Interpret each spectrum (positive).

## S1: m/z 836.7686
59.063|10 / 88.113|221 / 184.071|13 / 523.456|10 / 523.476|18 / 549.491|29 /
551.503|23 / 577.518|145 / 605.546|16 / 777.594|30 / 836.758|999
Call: The ion is C52H102NO6+. This scan alone may not settle the call. Retention time: 9.8 min.

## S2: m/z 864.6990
88.112|16 C5H14N+ / 257.216|20 / 519.442|49 C33H59O4+ / 543.441|189 / 547.481|15 / 551.501|45 /
565.437|18 / 565.484|28 C35H65O5+ / 577.509|15 / 590.476|20 / 591.498|174 / 623.497|34 C39H68NaO4+ /
647.493|22 / 759.730|18 / 763.599|17 / 829.709|222 / 847.726|167 / 864.708|999 C53H95NNaO6+ precursor
Call: Ion formula probably C53H95NNaO6+. This ion alone may not settle the call. Retention time: 9.6 min.

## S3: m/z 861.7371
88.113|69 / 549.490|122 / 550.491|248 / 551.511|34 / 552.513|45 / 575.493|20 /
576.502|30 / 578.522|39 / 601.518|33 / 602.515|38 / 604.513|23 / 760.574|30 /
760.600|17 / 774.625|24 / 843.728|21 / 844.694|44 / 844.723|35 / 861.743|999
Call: Ion formula probably C53H98NO7+. What was isolated is the M+1 isotope of that ion. Retention time: 9.7 min.

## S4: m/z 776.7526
88.113|91 C5H14N+ / 264.269|299 C18H34N+ / 502.496|186 C34H64NO+ / 758.735|999 C50H96NO3+ (H2O lost) / 776.746|239 C50H98NO4+ precursor
Call: [M+H]+ of C50H97NO4; a weak lead is CCCCCCCCCCCCCC=CC(O)C(COC(=O)CCCCCCCCCCCCCCC)NC(=O)CCCCCCCCCCCCCCC or something close to it. Retention time: 9.6 min.
Chance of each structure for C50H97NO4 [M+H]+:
- CCCCCCCCCCCCCC=CC(O)C(COC(=O)CCCCCCCCCCCCCCC)NC(=O)CCCCCCCCCCCCCCC (0.69)
- CCCCCCCCCCCCCC=CC(O)C(CO)N(C(=O)CCCCCCCCCCCCCCC)C(=O)CCCCCCCCCCCCCCC (0.04)
- none of these (0.27)

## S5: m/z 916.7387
277.217|108 C18H29O2+ / 603.530|52 / 605.549|288 C39H73O4+ / 615.497|352 C39H67O5+ / 617.512|396 C39H69O5+ / 643.527|43 C41H71O5+ /
899.766|999
Call: The ion is C59H98NO6+. Class: Glycerolipids. Retention time: 9.7 min.

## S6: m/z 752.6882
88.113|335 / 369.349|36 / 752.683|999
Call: Fragments with one fitting formula: 88.113 C5H14N+. Candidate ion formulas, none certain: C50H90NO3+ (score 0.73, explains 83%). Retention time: 9.3 min.

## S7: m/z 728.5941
343.228|275 C22H31O3+ / 369.351|999 C27H45+ / 711.568|603 C49H75O3+ (NH3 lost)
Call: A weak lead: CE 22:7;O, C49H74O3, [M+NH4]+. Retention time: 9.3 min.

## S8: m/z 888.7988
88.113|349 / 575.503|175 C37H67O4+ / 577.519|999 C37H69O4+ / 589.484|41 C37H65O5+ / 601.518|220 C39H69O4+ / 603.534|62 C39H71O4+ /
615.500|44 / 871.739|218
Call: C56H106NO6+; most likely C56H102O6 as [M+NH4]+. No structure assigned. Retention time: 9.9 min.

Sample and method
Source: Homo sapiens
Study design: Lipidomics of retinal exudates in Coats disease, comparing subretinal fluid and cyst/blood-derived material with plasma from patients and a control. Pooled plasma, lipid standards and experiment pools serve as quality and reference samples.
This injection: clinical group: Coats disease
Study: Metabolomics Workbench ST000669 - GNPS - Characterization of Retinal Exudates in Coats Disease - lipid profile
